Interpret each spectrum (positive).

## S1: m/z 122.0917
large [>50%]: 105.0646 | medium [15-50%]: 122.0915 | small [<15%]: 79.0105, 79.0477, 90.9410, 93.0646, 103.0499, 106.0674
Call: Losses from the precursor: NH3 to 105.0646. By mass alone: 105.0646 C3H9N2O2+. Candidate ion formulas, none certain: C3H12N3O2+ 0.81. Top candidate: [M+H]+ of C3H11N3O2. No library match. Eluted at 11.4 min.

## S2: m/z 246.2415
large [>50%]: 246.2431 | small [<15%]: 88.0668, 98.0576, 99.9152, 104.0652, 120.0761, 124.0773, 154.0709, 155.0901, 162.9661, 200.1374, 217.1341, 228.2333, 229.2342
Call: Best ion formula, uncertain: C14H32NO2+. This scan alone may not settle the call. Eluted at 11.4 min.

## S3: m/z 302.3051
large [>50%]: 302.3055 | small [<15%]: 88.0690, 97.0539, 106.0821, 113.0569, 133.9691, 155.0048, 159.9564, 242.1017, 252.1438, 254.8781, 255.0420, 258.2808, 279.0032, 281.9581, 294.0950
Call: Ion formula C18H40NO2+; adduct and structure open. Eluted at 11.5 min.

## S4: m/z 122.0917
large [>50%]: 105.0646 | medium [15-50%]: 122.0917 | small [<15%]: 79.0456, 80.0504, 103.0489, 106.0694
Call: Likely formula C3H11N3O2 ([M+H]+, ion C3H12N3O2+). This scan alone may not settle the call. Confidence 0.77. Eluted at 11.7 min.
Peak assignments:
122.0917 C3H12N3O2+ (precursor)
105.0646 C3H9N2O2+ (loss of NH3)

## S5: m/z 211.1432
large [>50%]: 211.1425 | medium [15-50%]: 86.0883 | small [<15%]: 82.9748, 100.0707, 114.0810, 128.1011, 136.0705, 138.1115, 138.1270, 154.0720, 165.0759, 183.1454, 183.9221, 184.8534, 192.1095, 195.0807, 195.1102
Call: Ion formula C11H19N2O2+; adduct and structure open. This scan alone may not settle the call. Eluted at 11.9 min.

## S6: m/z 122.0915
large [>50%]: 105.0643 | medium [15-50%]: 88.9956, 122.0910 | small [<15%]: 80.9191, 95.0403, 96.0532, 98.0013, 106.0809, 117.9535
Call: Best ion formula, uncertain: C3H12N3O2+. This scan alone may not settle the call. Confidence 0.85. Eluted at 12.1 min.
Peak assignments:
122.0910 C3H12N3O2+ (precursor)
105.0643 C3H9N2O2+ (loss of NH3)

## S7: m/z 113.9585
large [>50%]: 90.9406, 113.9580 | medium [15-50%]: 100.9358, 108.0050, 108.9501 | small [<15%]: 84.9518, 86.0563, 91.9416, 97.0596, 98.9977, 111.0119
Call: Reads as inorganic or metal-containing ion. This scan alone may not settle the call. Confidence 0.54. Eluted at 12.3 min.

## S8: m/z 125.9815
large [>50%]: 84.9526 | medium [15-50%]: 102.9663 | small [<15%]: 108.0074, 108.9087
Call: Reads as inorganic or metal-containing ion. This scan alone may not settle the call. Confidence 0.51. Eluted at 12.4 min.

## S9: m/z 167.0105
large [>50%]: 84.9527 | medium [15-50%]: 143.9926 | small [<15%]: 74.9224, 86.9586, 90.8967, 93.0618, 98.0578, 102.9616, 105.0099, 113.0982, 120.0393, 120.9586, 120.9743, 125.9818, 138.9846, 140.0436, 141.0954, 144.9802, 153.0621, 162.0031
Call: Reads as inorganic or metal-containing ion. Confidence 0.80. Eluted at 12.4 min.

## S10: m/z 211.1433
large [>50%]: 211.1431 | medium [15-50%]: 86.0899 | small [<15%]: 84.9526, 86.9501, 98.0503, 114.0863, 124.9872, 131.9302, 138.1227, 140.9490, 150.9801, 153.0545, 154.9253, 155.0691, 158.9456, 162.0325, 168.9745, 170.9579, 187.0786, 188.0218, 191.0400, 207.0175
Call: Ion formula C11H19N2O2+; adduct and structure open. This scan alone may not settle the call. Eluted at 12.4 min.

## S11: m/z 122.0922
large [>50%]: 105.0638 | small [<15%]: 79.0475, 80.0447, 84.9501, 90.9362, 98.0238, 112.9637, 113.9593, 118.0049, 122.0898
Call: Best ion formula, uncertain: C3H12N3O2+. This scan alone may not settle the call. Eluted at 12.5 min.

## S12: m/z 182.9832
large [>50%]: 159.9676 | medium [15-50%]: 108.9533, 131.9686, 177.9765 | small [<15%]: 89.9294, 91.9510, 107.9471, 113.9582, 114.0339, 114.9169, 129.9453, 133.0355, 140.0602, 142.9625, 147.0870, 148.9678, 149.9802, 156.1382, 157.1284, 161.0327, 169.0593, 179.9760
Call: Reads as inorganic or metal-containing ion. This scan alone may not settle the call. Confidence 0.75. Eluted at 12.5 min.

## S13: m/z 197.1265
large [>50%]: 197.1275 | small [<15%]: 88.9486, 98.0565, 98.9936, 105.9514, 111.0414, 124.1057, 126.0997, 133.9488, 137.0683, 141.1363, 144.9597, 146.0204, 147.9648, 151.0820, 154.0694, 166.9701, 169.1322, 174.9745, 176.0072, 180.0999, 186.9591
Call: Losses from the precursor: NH3 to 180.0999, CO to 169.1322. Formula: undetermined. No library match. Eluted at 13.0 min.

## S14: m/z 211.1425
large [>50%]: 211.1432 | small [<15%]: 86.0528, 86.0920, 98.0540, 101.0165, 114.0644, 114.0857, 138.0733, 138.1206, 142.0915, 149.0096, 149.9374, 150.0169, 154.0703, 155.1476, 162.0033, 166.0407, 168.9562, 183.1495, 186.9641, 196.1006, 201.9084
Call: Best ion formula, uncertain: C11H19N2O2+. This scan alone may not settle the call. Eluted at 13.0 min.

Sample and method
Source given for the study: Homo sapiens
Mass spectrometer: maXis
Preparation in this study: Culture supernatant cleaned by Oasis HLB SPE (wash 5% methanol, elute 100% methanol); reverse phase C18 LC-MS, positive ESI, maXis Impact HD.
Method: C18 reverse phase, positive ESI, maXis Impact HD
Title: HMP cultures full set
Tags: bacteria, cultures, gut
